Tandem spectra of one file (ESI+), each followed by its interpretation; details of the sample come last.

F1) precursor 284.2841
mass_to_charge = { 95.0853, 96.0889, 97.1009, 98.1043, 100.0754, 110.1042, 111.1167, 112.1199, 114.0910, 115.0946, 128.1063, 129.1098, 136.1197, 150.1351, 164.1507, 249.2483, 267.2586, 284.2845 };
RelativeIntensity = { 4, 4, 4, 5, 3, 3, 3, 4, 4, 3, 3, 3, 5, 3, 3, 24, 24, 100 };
Precursor loses NH3 to 267.2586, H2O + NH3 to 249.2483. RT 1448 s.

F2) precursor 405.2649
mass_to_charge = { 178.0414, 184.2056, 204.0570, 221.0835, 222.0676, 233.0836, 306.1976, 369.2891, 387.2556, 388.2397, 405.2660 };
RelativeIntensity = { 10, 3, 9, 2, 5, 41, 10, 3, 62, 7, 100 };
ion = ["C10H9ClN+", "C12H26N+", "C12H11ClN+", "", "C12H13ClNO+", "C13H14ClN2+", "C19H29ClN+ (loss of C5H9NO)", "C24H37N2O+ (loss of HCl)", "C24H36ClN2+ (loss of H2O)", "C24H35ClNO+ (loss of NH3)", "C24H38ClN2O+ (precursor)"]
Ion formula probably C24H38ClN2O+. RT 1476 s.

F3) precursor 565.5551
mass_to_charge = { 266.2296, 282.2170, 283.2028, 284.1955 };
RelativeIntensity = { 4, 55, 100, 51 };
Ion formula probably C36H71N2O2+. The selected precursor is its M+2 isotope peak. RT 1493 s.

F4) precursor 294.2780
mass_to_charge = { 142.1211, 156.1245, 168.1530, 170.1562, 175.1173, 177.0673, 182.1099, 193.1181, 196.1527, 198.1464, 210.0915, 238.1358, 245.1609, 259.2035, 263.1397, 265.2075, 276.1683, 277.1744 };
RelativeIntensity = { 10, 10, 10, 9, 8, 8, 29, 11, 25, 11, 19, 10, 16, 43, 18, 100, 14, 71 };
Ion formula probably C19H36NO+. This scan alone may not settle the call. Much of the strong signal is not assigned to this ion. RT 1408 s.

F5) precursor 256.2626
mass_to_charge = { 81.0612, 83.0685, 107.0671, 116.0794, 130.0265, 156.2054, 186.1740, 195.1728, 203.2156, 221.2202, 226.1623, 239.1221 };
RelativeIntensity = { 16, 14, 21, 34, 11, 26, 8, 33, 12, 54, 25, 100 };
Ion formula probably C16H34NO+. This scan alone may not settle the call. RT 1411 s.

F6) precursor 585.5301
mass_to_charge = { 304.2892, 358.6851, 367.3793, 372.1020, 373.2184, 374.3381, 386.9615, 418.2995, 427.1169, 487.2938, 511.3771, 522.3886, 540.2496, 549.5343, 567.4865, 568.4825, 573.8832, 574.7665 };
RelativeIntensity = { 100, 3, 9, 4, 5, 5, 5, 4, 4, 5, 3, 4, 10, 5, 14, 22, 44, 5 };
The ion is C36H70N2NaO2+. This ion alone may not settle the call. RT 1491 s.

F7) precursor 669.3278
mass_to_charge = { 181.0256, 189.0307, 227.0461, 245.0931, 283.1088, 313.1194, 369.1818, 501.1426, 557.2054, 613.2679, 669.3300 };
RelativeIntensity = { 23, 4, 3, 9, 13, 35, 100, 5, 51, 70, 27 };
Tentative formulas, best first: C41H46N2NaO5+ 0.16. Precursor loses C4H8 to 613.2679. RT 1471 s.

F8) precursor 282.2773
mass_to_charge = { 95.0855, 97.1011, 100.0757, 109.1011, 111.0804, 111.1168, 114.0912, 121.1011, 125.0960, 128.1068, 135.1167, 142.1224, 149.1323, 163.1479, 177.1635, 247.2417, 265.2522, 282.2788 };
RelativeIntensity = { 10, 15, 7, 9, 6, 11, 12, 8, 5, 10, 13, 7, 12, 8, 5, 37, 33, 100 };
ion = ["C7H11+", "C7H13+", "C5H10NO+", "C8H13+", "C7H11O+", "C8H15+", "C6H12NO+", "C9H13+", "C8H13O+", "C7H14NO+", "C10H15+", "C8H16NO+", "C11H17+", "", "", "C18H31+ (loss of H2O + NH3)", "C18H33O+ (loss of NH3)", "C18H36NO+ (precursor)"]
A weak lead: FA 18:1 amide, C18H35NO, [M+H]+. RT 1443 s.

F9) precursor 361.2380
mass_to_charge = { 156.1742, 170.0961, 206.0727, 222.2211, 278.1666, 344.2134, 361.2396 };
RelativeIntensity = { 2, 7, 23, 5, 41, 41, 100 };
Tentative formulas, best first: C22H34ClN2+ 0.49. Precursor loses NH3 to 344.2134. By mass alone: 170.0961 C12H12N+, 156.1742 C10H22N+. RT 1446 s.

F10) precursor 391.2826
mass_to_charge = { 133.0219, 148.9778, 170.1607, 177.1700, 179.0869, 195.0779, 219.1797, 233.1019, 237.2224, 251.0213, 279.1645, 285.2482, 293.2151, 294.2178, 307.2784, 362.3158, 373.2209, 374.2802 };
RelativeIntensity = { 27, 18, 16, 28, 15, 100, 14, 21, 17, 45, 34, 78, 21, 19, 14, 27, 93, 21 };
Ion formula probably C24H39O4+. RT 1419 s.

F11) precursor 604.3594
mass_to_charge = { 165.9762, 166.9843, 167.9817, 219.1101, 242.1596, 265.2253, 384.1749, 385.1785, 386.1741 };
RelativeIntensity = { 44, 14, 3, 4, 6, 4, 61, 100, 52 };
Ion formula probably C34H49N3NaO5+. The selected precursor is its M+2 isotope peak. RT 1500 s.

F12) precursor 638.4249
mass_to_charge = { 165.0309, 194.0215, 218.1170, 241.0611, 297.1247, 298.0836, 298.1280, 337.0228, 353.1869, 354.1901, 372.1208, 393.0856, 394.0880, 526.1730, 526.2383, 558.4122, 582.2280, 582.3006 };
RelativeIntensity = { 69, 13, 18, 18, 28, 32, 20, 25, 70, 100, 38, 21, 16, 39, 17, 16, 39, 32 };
Unknown. RT 1501 s.

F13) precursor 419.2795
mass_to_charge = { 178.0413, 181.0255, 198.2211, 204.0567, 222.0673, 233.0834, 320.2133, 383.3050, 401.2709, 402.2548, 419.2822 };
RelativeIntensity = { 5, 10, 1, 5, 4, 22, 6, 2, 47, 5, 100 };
Tentative formulas, best first: C25H40ClN2O+ 0.43. Precursor loses NH3 to 402.2548, H2O to 401.2709. RT 1461 s.

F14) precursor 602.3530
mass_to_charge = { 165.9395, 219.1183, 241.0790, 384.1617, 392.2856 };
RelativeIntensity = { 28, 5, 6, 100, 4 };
The ion is C34H49N3NaO5+. This scan alone may not settle the call. RT 1492 s.

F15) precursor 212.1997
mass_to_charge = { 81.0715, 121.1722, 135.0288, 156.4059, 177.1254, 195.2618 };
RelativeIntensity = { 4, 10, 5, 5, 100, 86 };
Ion formula probably C13H26NO+. Much of the strong signal is not assigned to this ion. RT 1436 s.

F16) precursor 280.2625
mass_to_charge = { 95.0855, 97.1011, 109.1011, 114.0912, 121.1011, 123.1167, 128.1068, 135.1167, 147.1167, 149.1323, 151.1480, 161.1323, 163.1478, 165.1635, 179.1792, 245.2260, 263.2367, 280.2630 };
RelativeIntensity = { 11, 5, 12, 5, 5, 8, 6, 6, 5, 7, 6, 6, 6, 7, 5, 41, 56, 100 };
ion = ["C7H11+", "C7H13+", "C8H13+", "C6H12NO+", "C9H13+", "C9H15+", "C7H14NO+", "C10H15+", "C11H15+", "C11H17+", "C11H19+", "", "C12H19+", "C12H21+", "C13H23+", "C18H29+ (loss of H2O + NH3)", "C18H31O+ (loss of NH3)", "C18H34NO+ (precursor)"]
Probably FA 18:2 amide, C18H33NO, as [M+H]+. RT 1411 s.

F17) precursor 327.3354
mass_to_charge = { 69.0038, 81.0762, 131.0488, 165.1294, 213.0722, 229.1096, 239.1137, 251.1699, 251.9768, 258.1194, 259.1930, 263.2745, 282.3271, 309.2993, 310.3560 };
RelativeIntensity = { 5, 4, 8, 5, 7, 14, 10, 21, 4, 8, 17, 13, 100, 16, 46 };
The ion is C20H43N2O+. This scan alone may not settle the call. RT 1427 s.

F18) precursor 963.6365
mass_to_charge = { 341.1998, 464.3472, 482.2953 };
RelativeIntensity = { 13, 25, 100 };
ion = ["", "C24H51NO5P+", ""]
Ion formula probably C46H97N2O14P2+. This ion alone may not settle the call. RT 1407 s.

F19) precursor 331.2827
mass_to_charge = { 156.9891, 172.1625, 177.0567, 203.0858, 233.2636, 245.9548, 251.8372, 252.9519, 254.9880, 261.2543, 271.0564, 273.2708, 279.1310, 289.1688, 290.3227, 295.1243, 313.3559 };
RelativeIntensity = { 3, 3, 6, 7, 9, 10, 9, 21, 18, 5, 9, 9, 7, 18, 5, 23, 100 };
Ion formula probably C19H39O4+. This ion alone may not settle the call. Much of the strong signal is not assigned to this ion. RT 1469 s.

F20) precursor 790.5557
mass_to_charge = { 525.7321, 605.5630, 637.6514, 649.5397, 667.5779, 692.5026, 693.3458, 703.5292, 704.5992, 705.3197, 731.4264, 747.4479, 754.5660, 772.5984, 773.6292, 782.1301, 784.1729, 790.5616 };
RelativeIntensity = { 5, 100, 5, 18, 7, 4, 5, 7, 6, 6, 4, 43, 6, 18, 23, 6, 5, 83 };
ion = ["", "C36H78O4P+", "", "C40H73O6+", "", "C40H71NO6P+ (loss of C2H10O4)", "", "", "", "", "", "", "", "", "", "", "", "C42H81NO10P+ (precursor)"]
Ion formula probably C42H81NO10P+. RT 1503 s.

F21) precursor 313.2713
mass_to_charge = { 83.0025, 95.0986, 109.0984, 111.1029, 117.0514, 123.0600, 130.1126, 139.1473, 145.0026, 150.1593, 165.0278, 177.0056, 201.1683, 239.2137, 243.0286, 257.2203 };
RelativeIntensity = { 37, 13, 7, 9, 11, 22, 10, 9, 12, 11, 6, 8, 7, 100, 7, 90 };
Ion formula probably C19H37O3+. This scan alone may not settle the call. Much of the strong signal is not assigned to this ion. RT 1463 s.

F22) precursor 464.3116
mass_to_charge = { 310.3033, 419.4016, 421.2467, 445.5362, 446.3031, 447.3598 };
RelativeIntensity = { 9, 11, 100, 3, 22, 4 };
The ion is C23H47NO6P+. This scan alone may not settle the call. Much of the strong signal is not assigned to this ion. RT 1410 s.

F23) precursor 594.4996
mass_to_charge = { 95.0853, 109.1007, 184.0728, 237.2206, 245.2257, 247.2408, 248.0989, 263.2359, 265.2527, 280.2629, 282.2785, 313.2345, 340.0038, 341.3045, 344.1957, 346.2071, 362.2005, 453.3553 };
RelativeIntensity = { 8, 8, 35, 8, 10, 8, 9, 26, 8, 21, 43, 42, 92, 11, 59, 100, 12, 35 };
By mass alone: 109.1007 C8H13+, 95.0853 C7H11+. RT 1453 s.

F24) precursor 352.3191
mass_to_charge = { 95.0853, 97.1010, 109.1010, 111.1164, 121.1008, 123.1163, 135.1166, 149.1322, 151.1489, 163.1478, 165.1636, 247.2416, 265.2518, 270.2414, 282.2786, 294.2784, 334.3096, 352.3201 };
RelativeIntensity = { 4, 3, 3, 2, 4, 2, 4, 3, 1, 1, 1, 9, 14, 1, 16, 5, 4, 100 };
ion = ["C7H11+", "C7H13+", "C8H13+", "C8H15+", "C9H13+", "C9H15+", "C10H15+", "C11H17+", "", "C12H19+", "C12H21+", "C18H31+", "C18H33O+ (loss of C4H9NO)", "C16H32NO2+ (loss of C6H10)", "C18H36NO+ (loss of C4H6O)", "C19H36NO+ (loss of C3H6O)", "C22H40NO+ (loss of H2O)", "C22H42NO2+ (precursor)"]
Ion formula probably C22H42NO2+. This spectrum alone may not be enough to confirm it. RT 1460 s.

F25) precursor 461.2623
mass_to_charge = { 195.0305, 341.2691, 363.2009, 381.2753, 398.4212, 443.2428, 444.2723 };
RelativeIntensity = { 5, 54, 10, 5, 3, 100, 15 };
The ion is C21H43NaO7P+. This scan alone may not settle the call. Much of the strong signal is not assigned to this ion. RT 1417 s.

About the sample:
Organism or sample type: Mus musculus
Mass spectrometer: LTQ Orbitrap Velos
Material: brain cortex
Time: 1 days
Treatment: mock (PBS)
Method: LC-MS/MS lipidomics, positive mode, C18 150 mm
Extract: MPLEx chloroform/methanol, lipid phase
Strain: C57BL/6J
Dataset: Mouse cortex lipidome response to West Nile Virus
Keywords: omics, lipidomics, WNV
